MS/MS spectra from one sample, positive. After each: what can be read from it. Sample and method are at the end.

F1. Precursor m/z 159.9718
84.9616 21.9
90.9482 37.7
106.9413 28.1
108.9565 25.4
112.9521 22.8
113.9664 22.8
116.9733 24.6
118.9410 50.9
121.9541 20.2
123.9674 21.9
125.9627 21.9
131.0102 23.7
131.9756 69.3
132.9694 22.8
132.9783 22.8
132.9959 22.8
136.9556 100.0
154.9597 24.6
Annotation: Mass differences fit CO to 131.9756, CH2O2 to 113.9664. RT 17.5 min.

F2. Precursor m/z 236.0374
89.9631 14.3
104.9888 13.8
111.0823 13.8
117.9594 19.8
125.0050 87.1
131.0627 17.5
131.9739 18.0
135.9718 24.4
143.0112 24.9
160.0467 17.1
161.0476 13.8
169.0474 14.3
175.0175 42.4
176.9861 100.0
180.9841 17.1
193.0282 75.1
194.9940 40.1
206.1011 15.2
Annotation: Mass differences fit HNCO to 193.0282. RT 19.7 min.

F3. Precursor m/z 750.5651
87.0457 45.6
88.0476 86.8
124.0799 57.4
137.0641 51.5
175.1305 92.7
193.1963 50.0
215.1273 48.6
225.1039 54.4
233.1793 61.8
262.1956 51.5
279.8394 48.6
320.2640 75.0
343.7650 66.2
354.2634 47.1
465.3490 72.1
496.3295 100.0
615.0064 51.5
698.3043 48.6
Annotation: Best ion formula, uncertain: C41H77NNaO9+. Another ion of the same compound would help confirm this. RT 15.8 min.

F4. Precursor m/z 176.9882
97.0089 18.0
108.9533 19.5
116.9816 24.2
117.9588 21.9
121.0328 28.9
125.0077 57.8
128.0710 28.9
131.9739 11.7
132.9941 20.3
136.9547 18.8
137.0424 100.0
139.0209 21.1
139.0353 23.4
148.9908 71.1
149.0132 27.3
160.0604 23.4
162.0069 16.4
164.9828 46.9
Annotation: Mass differences fit CO to 148.9908. RT 18.1 min.

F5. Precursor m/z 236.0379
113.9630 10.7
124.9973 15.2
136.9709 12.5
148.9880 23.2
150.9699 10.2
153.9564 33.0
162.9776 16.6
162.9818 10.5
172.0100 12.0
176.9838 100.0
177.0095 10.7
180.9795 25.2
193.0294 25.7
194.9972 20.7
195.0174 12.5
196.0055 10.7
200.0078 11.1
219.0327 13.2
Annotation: Mass differences fit HNCO to 193.0294. RT 17.9 min.

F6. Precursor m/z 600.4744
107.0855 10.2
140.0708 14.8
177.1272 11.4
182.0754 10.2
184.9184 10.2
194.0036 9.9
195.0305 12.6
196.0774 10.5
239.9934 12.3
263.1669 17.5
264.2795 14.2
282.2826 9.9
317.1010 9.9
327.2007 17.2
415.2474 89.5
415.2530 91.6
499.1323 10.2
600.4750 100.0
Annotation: Best ion formula, uncertain: C30H66NO10+. This scan alone may not settle the call. RT 14.7 min.

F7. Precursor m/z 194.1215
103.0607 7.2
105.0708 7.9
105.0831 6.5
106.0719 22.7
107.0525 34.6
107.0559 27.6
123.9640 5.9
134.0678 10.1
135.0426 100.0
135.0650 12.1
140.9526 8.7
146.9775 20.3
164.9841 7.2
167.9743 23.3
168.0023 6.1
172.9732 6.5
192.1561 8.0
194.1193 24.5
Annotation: Composition C11H16NO2+; not identified further. This scan alone may not settle the call. Some main peaks are unassigned, so the spectrum may be mixed. RT 17.1 min.

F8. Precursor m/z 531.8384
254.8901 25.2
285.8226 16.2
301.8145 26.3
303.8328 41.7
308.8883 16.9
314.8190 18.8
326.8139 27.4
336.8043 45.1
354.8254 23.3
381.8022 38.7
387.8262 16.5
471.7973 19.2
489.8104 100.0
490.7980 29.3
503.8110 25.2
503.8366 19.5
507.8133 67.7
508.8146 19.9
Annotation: Mass differences fit CO to 503.8366. RT 17.3 min.

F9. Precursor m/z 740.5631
89.0599 5.3 (C4H9O2+)
133.0870 4.4 (C6H13O3+)
177.1133 3.8
309.2802 100.0 (C20H37O2+)
309.3118 8.7
310.2845 21.7
310.3021 4.8
723.5388 3.6
740.5565 36.4 (precursor)
Annotation: Best ion formula, uncertain: C38H78NO12+. This scan alone may not settle the call. (p = 0.72). RT 15.9 min.
Structure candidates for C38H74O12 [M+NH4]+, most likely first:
CCCCCCCCC=CCCCCCCCC(=O)OCCOCCOCCOCCOCCOCCOCCOCCOCCOCCO (in silico): 0.14
not listed: 0.86

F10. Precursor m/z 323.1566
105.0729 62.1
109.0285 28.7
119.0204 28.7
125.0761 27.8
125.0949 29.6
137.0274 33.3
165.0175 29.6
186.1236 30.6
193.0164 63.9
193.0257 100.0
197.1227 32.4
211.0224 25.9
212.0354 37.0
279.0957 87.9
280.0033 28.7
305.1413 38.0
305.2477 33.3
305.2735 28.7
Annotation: Mass differences fit H2O to 305.1413. RT 15.6 min.

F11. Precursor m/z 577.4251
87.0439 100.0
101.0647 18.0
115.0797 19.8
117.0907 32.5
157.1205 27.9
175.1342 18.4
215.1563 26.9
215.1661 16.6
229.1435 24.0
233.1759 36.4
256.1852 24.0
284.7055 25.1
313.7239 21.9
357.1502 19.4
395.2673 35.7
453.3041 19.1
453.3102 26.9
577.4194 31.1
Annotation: By mass alone: 87.0439 C4H7O2+. RT 16.4 min.

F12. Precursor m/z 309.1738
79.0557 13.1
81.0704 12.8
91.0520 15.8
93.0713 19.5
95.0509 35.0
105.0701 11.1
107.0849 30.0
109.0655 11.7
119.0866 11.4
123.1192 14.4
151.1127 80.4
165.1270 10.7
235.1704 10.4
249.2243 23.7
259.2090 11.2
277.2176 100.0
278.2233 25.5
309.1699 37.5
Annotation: Mass differences fit C2H2O3 to 235.1704. By mass alone: 95.0509 C6H7O+, 93.0713 C7H9+, 79.0557 C6H7+. RT 15.0 min.

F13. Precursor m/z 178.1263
90.9766 12.0
91.0557 100.0 (C7H7+ loss of C4H9NO)
92.0574 21.7
105.0674 19.3
119.0491 84.3 (C8H7O+ loss of C3H9N)
119.0717 14.5
121.0625 19.3
132.0813 13.2 (C9H10N+ loss of C2H6O)
133.0630 11.4 (C9H9O+ loss of C2H7N)
154.0768 11.4
159.0511 11.4
176.1181 12.6
Annotation: Composition C11H16NO+; not identified further. This scan alone may not settle the call. (p = 0.91). RT 16.9 min.
Structure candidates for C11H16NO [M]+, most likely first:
[(E)-2-(4-hydroxyphenyl)ethenyl]-trimethylazanium, C[N+](C)(C)C=Cc1ccc(O)cc1: 0.10
trimethyl(phenacyl)azanium, C[N+](C)(C)CC(=O)c1ccccc1: 0.08
trimethyl-(4-methylbenzoyl)azanium, Cc1ccc(C(=O)[N+](C)(C)C)cc1: 0.05
(2-formylphenyl)methyl-trimethylazanium, C[N+](C)(C)Cc1ccccc1C=O: 0.04
not listed: 0.73

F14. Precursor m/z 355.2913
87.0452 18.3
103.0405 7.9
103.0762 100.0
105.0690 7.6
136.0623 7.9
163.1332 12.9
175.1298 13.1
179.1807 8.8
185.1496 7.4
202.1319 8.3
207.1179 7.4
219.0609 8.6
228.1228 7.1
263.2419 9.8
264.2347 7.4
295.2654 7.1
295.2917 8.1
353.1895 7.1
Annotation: Formula candidates: C21H39O4+, score 0.15. By mass alone: 87.0452 C4H7O2+. RT 15.0 min.

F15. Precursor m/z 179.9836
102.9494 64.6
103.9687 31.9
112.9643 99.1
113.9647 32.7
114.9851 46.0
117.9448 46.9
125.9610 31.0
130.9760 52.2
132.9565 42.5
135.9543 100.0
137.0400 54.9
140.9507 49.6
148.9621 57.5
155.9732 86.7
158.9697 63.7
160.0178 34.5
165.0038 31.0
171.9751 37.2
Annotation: Unassigned. RT 17.0 min.

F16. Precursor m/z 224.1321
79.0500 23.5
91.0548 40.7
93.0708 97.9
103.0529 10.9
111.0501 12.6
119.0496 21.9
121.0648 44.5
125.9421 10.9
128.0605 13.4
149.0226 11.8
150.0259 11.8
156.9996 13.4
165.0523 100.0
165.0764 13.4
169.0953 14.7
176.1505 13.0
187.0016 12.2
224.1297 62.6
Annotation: Best ion formula, uncertain: C12H18NO3+. This scan alone may not settle the call. RT 18.2 min.

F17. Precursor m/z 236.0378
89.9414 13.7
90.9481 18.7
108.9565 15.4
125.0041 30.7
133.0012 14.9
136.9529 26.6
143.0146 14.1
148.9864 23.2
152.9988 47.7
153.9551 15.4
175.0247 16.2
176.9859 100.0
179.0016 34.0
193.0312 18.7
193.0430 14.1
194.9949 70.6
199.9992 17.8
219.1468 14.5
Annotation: Mass differences fit HNCO to 193.0312. RT 18.6 min.

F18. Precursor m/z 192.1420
89.0378 26.8 (C7H5+ loss of C5H13NO)
89.0595 15.3
104.0607 24.4
105.0696 36.4 (C8H9+ loss of C4H9NO)
105.0799 15.3
106.0737 32.5
107.0506 37.8 (C7H7O+ loss of C5H11N)
118.0420 14.4
122.0472 17.7
130.0658 13.9 (C9H8N+ loss of C3H10O)
133.0650 100.0 (C9H9O+ loss of C3H9N)
133.0754 14.4
134.0719 30.2
135.0437 65.5
135.1122 18.2
136.0462 17.2
148.0748 17.2 (C9H10NO+ loss of C3H8)
192.1403 45.5 (precursor)
Annotation: Best ion formula, uncertain: C12H18NO+. This scan alone may not settle the call. (p = 0.69). RT 16.5 min.

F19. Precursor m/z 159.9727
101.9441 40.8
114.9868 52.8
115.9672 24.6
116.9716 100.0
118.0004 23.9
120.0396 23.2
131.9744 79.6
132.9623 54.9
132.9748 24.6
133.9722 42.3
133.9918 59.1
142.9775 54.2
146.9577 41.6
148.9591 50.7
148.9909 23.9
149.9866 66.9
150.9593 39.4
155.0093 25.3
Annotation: No confident match or formula. RT 17.0 min.

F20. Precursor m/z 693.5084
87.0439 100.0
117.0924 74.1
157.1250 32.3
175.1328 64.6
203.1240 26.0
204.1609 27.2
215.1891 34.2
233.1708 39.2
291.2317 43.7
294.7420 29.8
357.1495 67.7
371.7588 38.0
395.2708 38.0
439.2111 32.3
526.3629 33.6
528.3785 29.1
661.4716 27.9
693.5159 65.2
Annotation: Mass differences fit CH4O to 661.4716. By mass alone: 87.0439 C4H7O2+. RT 16.4 min.
